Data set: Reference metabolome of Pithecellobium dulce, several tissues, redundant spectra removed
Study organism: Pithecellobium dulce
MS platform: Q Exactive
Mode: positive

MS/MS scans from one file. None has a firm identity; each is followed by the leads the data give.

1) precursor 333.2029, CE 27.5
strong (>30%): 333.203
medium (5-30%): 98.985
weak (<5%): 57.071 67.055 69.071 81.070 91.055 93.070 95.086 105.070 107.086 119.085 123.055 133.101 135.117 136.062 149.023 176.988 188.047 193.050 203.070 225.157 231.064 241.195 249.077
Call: Tentative composition C18H30NaO4+.
Assigned peaks: 333.203 precursor | 241.195 C18H25+ (loss of H5NaO4) | 135.117 C10H15+ (loss of C8H15NaO4) | 133.101 C10H13+ | 119.085 C9H11+ | 107.086 C8H11+ | 105.070 C8H9+ | 95.086 C7H11+ | 93.070 C7H9+ | 91.055 C7H7+ | 81.070 C6H9+ | 69.071 C5H9+ | 67.055 C5H7+ | 57.071 C4H9+

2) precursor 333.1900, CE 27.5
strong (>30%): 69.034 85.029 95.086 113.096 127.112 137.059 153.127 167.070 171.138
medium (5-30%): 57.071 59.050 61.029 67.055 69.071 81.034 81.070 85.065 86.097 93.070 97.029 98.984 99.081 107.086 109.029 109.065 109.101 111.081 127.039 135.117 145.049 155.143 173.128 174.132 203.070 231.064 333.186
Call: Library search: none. Formula: undetermined. Losses from the precursor: C6H10O5 to 171.138, C6H12O6 to 153.127. Small ions: 173.128 C8H17N2O2+, 135.117 C10H15+, 127.112 C8H15O+, 127.039 C6H7O3+, 113.096 C7H13O+, 111.081 C7H11O+, 109.101 C8H13+, 109.065 C7H9O+, 109.029 C6H5O2+, 107.086 C8H11+, 99.081 C6H11O+, 97.029 C5H5O2+, 95.086 C7H11+, 93.070 C7H9+, 86.097 C5H12N+, 85.065 C5H9O+, 85.029 C4H5O2+, 81.070 C6H9+, 81.034 C5H5O+, 69.071 C5H9+, 69.034 C4H5O+, 67.055 C5H7+.

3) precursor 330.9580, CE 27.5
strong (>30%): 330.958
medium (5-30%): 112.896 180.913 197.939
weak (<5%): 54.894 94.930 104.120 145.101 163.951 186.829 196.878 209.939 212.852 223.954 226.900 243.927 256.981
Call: Reads as inorganic or metal-containing ion.

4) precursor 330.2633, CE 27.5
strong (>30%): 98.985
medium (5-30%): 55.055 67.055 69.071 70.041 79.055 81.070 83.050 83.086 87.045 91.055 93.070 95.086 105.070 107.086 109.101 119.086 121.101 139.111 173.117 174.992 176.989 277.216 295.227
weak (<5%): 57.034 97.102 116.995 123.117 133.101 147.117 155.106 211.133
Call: C18H36NO4+; most likely C18H32O4 as [M+NH4]+. No structure assigned.
Assigned peaks: 295.227 C18H31O3+ (loss of H2O + NH3) | 277.216 C18H29O2+ (loss of 2 H2O + NH3) | 173.117 C9H17O3+ (loss of C9H19NO) | 155.106 C9H15O2+ (loss of C9H21NO2) | 139.111 C9H15O+ (loss of C9H21NO3) | 121.101 C9H13+ | 119.086 C9H11+ | 109.101 C8H13+ | 107.086 C8H11+ | 105.070 C8H9+ | 95.086 C7H11+ | 93.070 C7H9+ | 91.055 C7H7+ | 87.045 C4H7O2+ | 83.086 C6H11+ | 83.050 C5H7O+ | 81.070 C6H9+ | 79.055 C6H7+ | 69.071 C5H9+ | 67.055 C5H7+ | 57.034 C3H5O+ | 55.055 C4H7+

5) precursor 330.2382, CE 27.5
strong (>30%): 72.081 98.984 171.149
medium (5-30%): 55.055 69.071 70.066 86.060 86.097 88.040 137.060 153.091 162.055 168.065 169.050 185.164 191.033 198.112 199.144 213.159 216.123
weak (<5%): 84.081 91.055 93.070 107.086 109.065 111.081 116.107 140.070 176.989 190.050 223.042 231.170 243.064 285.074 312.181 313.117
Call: [M+H]+ of C16H31N3O4; a weak lead is Ile-Val-Val, CCC(C)C(N)C(=O)NC(C(=O)NC(C(=O)O)C(C)C)C(C)C or something close to it.
Assigned peaks: 216.123 C10H18NO4+ (loss of C6H14N2) | 199.144 C10H19N2O2+ (loss of C6H13NO2) | 198.112 C10H16NO3+ (loss of C6H16N2O) | 185.164 C10H21N2O+ (loss of C6H11NO3) | 171.149 C9H19N2O+ (loss of C7H13NO3) | 169.050 C8H9O4+ (loss of C8H23N3) | 168.065 C8H10NO3+ (loss of C8H22N2O) | 162.055 C9H8NO2+ (loss of C7H24N2O2) | 153.091 C9H13O2+ (loss of C7H19N3O2) | 140.070 C7H10NO2+ (loss of C9H22N2O2) | 137.060 C8H9O2+ (loss of C8H23N3O2) | 111.081 C7H11O+ | 88.040 C3H6NO2+ | 86.097 C5H12N+ | 86.060 C4H8NO+ | 84.081 C5H10N+ | 72.081 C4H10N+ | 70.066 C4H8N+ | 69.071 C5H9+ | 55.055 C4H7+

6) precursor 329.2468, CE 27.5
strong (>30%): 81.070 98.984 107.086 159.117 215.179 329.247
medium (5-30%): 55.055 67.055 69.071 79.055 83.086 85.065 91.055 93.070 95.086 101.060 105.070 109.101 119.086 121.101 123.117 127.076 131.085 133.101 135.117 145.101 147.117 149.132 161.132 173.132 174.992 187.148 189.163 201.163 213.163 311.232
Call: Ion formula C22H33O2+; adduct and structure open.
Assigned peaks: 329.247 precursor | 215.179 C16H23+ (loss of C6H10O2) | 201.163 C15H21+ (loss of C7H12O2) | 189.163 C14H21+ (loss of C8H12O2) | 187.148 C14H19+ (loss of C8H14O2) | 173.132 C13H17+ (loss of C9H16O2) | 161.132 C12H17+ (loss of C10H16O2) | 159.117 C12H15+ (loss of C10H18O2) | 149.132 C11H17+ (loss of C11H16O2) | 147.117 C11H15+ (loss of C11H18O2) | 145.101 C11H13+ (loss of C11H20O2) | 135.117 C10H15+ (loss of C12H18O2) | 133.101 C10H13+ (loss of C12H20O2) | 131.085 C10H11+ (loss of C12H22O2) | 127.076 C7H11O2+ | 123.117 C9H15+ | 121.101 C9H13+ | 119.086 C9H11+ | 109.101 C8H13+ | 107.086 C8H11+ | 105.070 C8H9+ | 101.060 C5H9O2+ | 95.086 C7H11+ | 93.070 C7H9+ | 91.055 C7H7+ | 85.065 C5H9O+ | 83.086 C6H11+ | 81.070 C6H9+ | 79.055 C6H7+ | 69.071 C5H9+ | 67.055 C5H7+ | 55.055 C4H7+

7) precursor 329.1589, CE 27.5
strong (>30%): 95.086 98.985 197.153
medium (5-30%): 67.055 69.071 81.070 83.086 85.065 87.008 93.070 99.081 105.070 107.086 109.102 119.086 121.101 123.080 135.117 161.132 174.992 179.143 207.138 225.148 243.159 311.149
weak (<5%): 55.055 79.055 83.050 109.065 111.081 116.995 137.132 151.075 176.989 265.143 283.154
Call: C16H25O7+; most likely C16H24O7 as [M+H]+. No structure assigned.
Assigned peaks: 311.149 C16H23O6+ (loss of H2O) | 283.154 C15H23O5+ (loss of CH2O2) | 243.159 C13H23O4+ (loss of C3H2O3) | 225.148 C13H21O3+ (loss of C3H4O4) | 207.138 C13H19O2+ (loss of C3H6O5) | 197.153 C12H21O2+ (loss of C4H4O5) | 179.143 C12H19O+ (loss of C4H6O6) | 161.132 C12H17+ (loss of C4H8O7) | 137.132 C10H17+ (loss of C6H8O7) | 135.117 C10H15+ (loss of C6H10O7) | 123.080 C8H11O+ | 121.101 C9H13+ | 119.086 C9H11+ | 109.102 C8H13+ | 109.065 C7H9O+ | 107.086 C8H11+ | 105.070 C8H9+ | 99.081 C6H11O+ | 95.086 C7H11+ | 93.070 C7H9+ | 87.008 C3H3O3+ | 85.065 C5H9O+ | 83.086 C6H11+ | 81.070 C6H9+ | 69.071 C5H9+ | 67.055 C5H7+ | 55.055 C4H7+

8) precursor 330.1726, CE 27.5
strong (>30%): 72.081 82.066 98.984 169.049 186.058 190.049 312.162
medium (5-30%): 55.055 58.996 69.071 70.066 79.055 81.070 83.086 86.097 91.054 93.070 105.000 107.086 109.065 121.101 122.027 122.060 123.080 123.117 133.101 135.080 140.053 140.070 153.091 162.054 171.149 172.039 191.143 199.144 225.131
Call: Tentative composition C16H28NO4S+.
Ranked candidates for C16H27NO4S [M+H]+: CC(O)(CNS(=O)(=O)CC12CCC(CC1=O)C2(C)C)C1CC1 (0.14) | something else (0.86)
Assigned peaks: 312.162 C16H26NO3S+ (loss of H2O) | 225.131 C13H21OS+ (loss of C3H7NO3) | 191.143 C13H19O+ (loss of C3H9NO3S) | 186.058 C8H12NO2S+ (loss of C8H16O2) | 169.049 C8H9O4+ (loss of C8H19NS) | 162.054 C9H8NO2+ (loss of C7H20O2S) | 153.091 C9H13O2+ (loss of C7H15NO2S) | 140.070 C7H10NO2+ (loss of C9H18O2S) | 140.053 C7H10NS+ (loss of C9H18O4) | 135.080 C9H11O+ (loss of C7H17NO3S) | 133.101 C10H13+ (loss of C6H15NO4S) | 123.117 C9H15+ | 123.080 C8H11O+ | 122.060 C7H8NO+ | 122.027 C3H8NO2S+ | 121.101 C9H13+ | 109.065 C7H9O+ | 107.086 C8H11+ | 105.000 C3H5O2S+ | 93.070 C7H9+ | 91.054 C7H7+ | 86.097 C5H12N+ | 83.086 C6H11+ | 82.066 C5H8N+ | 81.070 C6H9+ | 79.055 C6H7+ | 72.081 C4H10N+ | 70.066 C4H8N+ | 69.071 C5H9+ | 58.996 C2H3S+ | 55.055 C4H7+

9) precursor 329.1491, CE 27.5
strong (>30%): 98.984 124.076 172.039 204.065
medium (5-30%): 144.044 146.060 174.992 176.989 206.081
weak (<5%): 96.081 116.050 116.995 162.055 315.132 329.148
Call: C18H21N2O4+; most likely C18H20N2O4 as [M+H]+. No structure assigned.
Assigned peaks: 329.148 precursor | 206.081 C11H12NO3+ (loss of C7H9NO) | 204.065 C11H10NO3+ (loss of C7H11NO) | 172.039 C10H6NO2+ (loss of C8H15NO2) | 162.055 C9H8NO2+ (loss of C9H13NO2) | 146.060 C9H8NO+ (loss of C9H13NO3) | 144.044 C9H6NO+ (loss of C9H15NO3) | 124.076 C7H10NO+

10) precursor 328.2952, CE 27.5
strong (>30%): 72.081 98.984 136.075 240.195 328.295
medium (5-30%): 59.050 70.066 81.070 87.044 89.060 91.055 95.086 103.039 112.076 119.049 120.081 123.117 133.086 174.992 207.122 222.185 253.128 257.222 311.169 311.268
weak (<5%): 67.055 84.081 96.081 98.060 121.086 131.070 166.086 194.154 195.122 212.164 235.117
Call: Tentative composition C18H38N3O2+.
Assigned peaks: 328.295 precursor | 257.222 C14H29N2O2+ (loss of C4H9N) | 240.195 C14H26NO2+ (loss of C4H12N2) | 212.164 C12H22NO2+ (loss of C6H16N2) | 166.086 C9H12NO2+ (loss of C9H26N2) | 136.075 C8H10NO+ (loss of C10H28N2O) | 123.117 C9H15+ | 120.081 C8H10N+ | 119.049 C8H7O+ | 112.076 C6H10NO+ | 98.060 C5H8NO+ | 96.081 C6H10N+ | 95.086 C7H11+ | 91.055 C7H7+ | 87.044 C4H7O2+ | 84.081 C5H10N+ | 81.070 C6H9+ | 72.081 C4H10N+ | 70.066 C4H8N+ | 67.055 C5H7+ | 59.050 C3H7O+

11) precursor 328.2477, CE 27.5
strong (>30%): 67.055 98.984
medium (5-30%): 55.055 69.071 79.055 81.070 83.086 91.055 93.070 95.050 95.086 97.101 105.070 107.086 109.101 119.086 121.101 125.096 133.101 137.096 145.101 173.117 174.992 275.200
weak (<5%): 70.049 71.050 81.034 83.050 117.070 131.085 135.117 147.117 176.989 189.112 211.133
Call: C18H34NO4+; most likely C18H30O4 as [M+NH4]+. No structure assigned.
Assigned peaks: 275.200 C18H27O2+ (loss of 2 H2O + NH3) | 173.117 C9H17O3+ (loss of C9H17NO) | 147.117 C11H15+ (loss of C7H19NO4) | 145.101 C11H13+ (loss of C7H21NO4) | 137.096 C9H13O+ (loss of C9H21NO3) | 133.101 C10H13+ (loss of C8H21NO4) | 131.085 C10H11+ (loss of C8H23NO4) | 125.096 C8H13O+ | 121.101 C9H13+ | 119.086 C9H11+ | 117.070 C9H9+ | 109.101 C8H13+ | 107.086 C8H11+ | 105.070 C8H9+ | 97.101 C7H13+ | 95.086 C7H11+ | 95.050 C6H7O+ | 93.070 C7H9+ | 91.055 C7H7+ | 83.086 C6H11+ | 81.070 C6H9+ | 79.055 C6H7+ | 69.071 C5H9+ | 67.055 C5H7+ | 55.055 C4H7+

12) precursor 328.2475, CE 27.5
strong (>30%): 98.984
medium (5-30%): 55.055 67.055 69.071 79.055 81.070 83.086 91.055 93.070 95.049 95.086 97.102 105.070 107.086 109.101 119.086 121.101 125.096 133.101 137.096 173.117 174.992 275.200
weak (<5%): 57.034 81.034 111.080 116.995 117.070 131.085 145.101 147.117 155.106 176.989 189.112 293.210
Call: C18H34NO4+; most likely C18H30O4 as [M+NH4]+. No structure assigned.
Assigned peaks: 275.200 C18H27O2+ (loss of 2 H2O + NH3) | 189.112 C9H17O4+ (loss of C9H17N) | 173.117 C9H17O3+ (loss of C9H17NO) | 155.106 C9H15O2+ (loss of C9H19NO2) | 137.096 C9H13O+ (loss of C9H21NO3) | 133.101 C10H13+ (loss of C8H21NO4) | 131.085 C10H11+ (loss of C8H23NO4) | 125.096 C8H13O+ | 121.101 C9H13+ | 119.086 C9H11+ | 109.101 C8H13+ | 107.086 C8H11+ | 105.070 C8H9+ | 97.102 C7H13+ | 95.086 C7H11+ | 95.049 C6H7O+ | 93.070 C7H9+ | 91.055 C7H7+ | 83.086 C6H11+ | 81.070 C6H9+ | 79.055 C6H7+ | 69.071 C5H9+ | 67.055 C5H7+ | 55.055 C4H7+

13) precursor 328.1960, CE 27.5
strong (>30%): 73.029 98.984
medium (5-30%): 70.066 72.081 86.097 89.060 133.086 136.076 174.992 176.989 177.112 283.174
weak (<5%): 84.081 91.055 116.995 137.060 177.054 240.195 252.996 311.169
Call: Ion formula C13H30NO8+; adduct and structure open.
Assigned peaks: 283.174 C12H27O7+ (loss of CH3NO) | 177.112 C8H17O4+ (loss of C5H13NO4) | 137.060 C8H9O2+ (loss of C5H21NO6) | 133.086 C6H13O3+ (loss of C7H17NO5) | 89.060 C4H9O2+ | 73.029 C3H5O2+

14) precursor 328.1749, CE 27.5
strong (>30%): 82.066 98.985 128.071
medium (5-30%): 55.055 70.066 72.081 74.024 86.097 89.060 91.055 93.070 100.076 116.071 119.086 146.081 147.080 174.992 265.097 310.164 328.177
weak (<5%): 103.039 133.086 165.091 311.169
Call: C16H26NO6+; most likely C16H25NO6 as [M+H]+. No structure assigned.
Assigned peaks: 328.177 precursor | 310.164 C16H24NO5+ (loss of H2O) | 147.080 C10H11O+ (loss of C6H15NO5) | 146.081 C6H12NO3+ (loss of C10H14O3) | 128.071 C6H10NO2+ | 119.086 C9H11+ | 116.071 C5H10NO2+ | 103.039 C4H7O3+ | 100.076 C5H10NO+ | 93.070 C7H9+ | 91.055 C7H7+ | 89.060 C4H9O2+ | 86.097 C5H12N+ | 82.066 C5H8N+ | 74.024 C2H4NO2+ | 72.081 C4H10N+ | 70.066 C4H8N+ | 55.055 C4H7+

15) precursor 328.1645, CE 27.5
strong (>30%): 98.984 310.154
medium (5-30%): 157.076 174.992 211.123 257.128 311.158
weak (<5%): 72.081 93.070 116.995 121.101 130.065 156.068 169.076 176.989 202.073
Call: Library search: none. Formula: undetermined. Losses from the precursor: H2O to 310.154. Small ions: 157.076 C10H9N2+.

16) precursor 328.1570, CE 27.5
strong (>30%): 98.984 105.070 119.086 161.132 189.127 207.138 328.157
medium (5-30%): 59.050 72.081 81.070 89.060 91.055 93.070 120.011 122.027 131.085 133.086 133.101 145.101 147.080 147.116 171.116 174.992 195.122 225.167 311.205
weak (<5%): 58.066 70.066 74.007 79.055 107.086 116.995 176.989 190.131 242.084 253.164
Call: Tentative composition C16H26NO4S+.
Assigned peaks: 328.157 precursor | 242.084 C11H16NO3S+ (loss of C5H10O) | 225.167 C14H25S+ (loss of C2HNO4) | 207.138 C13H19O2+ (loss of C3H7NO2S) | 189.127 C13H17O+ (loss of C3H9NO3S) | 171.116 C13H15+ (loss of C3H11NO4S) | 161.132 C12H17+ (loss of C4H9NO4S) | 147.116 C11H15+ (loss of C5H11NO4S) | 147.080 C10H11O+ (loss of C6H15NO3S) | 145.101 C11H13+ (loss of C5H13NO4S) | 133.101 C10H13+ (loss of C6H13NO4S) | 131.085 C10H11+ (loss of C6H15NO4S) | 122.027 C3H8NO2S+ | 120.011 C3H6NO2S+ | 119.086 C9H11+ | 107.086 C8H11+ | 105.070 C8H9+ | 93.070 C7H9+ | 91.055 C7H7+ | 81.070 C6H9+ | 79.055 C6H7+ | 72.081 C4H10N+ | 70.066 C4H8N+ | 59.050 C3H7O+ | 58.066 C3H8N+
